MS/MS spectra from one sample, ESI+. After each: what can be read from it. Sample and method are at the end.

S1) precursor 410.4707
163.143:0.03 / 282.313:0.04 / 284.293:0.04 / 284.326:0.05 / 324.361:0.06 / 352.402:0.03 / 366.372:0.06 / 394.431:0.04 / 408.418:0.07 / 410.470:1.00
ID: Tentative composition C28H60N+. Observed at 580 s.

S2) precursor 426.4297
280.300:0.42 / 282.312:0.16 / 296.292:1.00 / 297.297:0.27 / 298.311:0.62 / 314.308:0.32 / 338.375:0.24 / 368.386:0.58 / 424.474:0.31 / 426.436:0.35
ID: Tentative composition C27H56NO2+. Observed at 585 s.

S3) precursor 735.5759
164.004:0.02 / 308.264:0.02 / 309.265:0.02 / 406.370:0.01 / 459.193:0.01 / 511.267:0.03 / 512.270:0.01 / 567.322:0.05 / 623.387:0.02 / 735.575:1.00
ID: No confident formula. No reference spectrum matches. Observed at 589 s.

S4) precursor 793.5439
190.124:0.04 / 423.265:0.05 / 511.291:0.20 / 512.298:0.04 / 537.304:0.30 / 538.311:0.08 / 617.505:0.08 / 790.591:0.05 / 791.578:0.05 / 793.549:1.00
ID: Tentative composition C43H78NaO11+. Observed at 591 s.
Fragment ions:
  537.304: C27H46NaO9+
  793.549: C43H78NaO11+ (precursor)

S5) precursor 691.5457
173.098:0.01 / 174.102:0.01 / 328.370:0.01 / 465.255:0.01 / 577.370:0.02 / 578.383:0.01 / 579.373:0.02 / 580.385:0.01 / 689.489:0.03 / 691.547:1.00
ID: Fragments with one fitting formula: 174.102 C10H12N3+. No confident formula. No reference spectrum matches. Observed at 594 s.

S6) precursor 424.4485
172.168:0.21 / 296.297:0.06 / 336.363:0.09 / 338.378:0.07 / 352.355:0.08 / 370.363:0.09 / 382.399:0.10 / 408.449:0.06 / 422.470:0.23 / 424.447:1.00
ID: No confident formula. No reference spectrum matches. Observed at 595 s.

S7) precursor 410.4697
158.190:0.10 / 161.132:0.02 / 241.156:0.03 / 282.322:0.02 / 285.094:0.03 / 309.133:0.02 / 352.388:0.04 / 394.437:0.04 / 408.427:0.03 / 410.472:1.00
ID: Fragments with one fitting formula: 161.132 C12H17+, 158.190 C10H24N+. No confident formula. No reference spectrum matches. Observed at 629 s.

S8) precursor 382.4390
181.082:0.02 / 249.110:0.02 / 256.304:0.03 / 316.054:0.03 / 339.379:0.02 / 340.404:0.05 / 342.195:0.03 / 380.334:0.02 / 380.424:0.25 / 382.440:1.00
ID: Tentative composition C26H56N+. Observed at 632 s.

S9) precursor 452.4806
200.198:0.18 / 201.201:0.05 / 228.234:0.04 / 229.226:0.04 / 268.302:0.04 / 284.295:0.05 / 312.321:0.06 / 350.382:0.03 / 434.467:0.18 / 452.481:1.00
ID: Tentative composition C30H62NO+. This scan alone may not settle the call. Observed at 636 s.

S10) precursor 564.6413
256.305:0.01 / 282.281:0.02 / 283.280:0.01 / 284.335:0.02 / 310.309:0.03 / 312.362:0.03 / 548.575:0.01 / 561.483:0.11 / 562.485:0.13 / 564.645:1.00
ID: Tentative composition C39H82N+. Observed at 652 s.

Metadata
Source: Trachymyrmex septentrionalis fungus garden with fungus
Mass spectrometer: maXis
Sample metadata: method: C18 reverse phase, ESI positive, maXis Q-TOF; extract: dichloromethane-methanol 2:1; material: fungus garden; strain: JKS1884
Title: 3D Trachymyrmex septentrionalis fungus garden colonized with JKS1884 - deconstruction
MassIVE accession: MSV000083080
